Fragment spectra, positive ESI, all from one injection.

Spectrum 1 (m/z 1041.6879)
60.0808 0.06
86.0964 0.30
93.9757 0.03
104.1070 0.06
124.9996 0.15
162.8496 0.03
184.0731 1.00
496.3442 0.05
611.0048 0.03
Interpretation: By mass alone: 104.1070 C5H14NO+, 86.0964 C5H12N+, 60.0808 C3H10N+. No confident formula. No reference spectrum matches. Observed at 7.5 min.

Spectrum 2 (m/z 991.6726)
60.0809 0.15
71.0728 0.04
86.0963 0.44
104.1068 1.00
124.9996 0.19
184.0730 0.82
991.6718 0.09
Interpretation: Ion formula probably C48H101N2O14P2+. (p = 0.73). Observed at 7.6 min.
Annotated peaks: 60.0809 C3H10N+ | 86.0963 C5H12N+ | 104.1068 C5H14NO+ | 124.9996 C2H6O4P+ | 184.0730 C5H15NO4P+ | 991.6718 C48H101N2O14P2+ precursor

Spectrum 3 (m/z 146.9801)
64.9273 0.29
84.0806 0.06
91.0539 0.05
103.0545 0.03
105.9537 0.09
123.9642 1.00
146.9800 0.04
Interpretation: Reads as magnesium adduct ion (MgC2H4N2O2Cl+). (p = 0.69). Observed at 7.2 min.

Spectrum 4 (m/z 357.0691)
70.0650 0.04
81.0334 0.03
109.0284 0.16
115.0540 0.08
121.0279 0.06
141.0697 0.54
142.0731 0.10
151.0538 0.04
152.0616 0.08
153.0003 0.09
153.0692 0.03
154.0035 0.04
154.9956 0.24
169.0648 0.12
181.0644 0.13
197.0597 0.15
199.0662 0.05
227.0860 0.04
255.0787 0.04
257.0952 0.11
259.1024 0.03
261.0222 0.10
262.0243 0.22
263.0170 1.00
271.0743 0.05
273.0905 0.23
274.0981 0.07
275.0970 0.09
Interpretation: By mass alone: 141.0697 C11H9+, 115.0540 C9H7+, 109.0284 C6H5O2+. Tentative formulas, best first: C13H17N4O4S2+ (score 0.09, explains 82%). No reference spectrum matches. Observed at 4.3 min.

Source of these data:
Organism or sample type: Mus musculus
Instrument: Q Exactive
Study: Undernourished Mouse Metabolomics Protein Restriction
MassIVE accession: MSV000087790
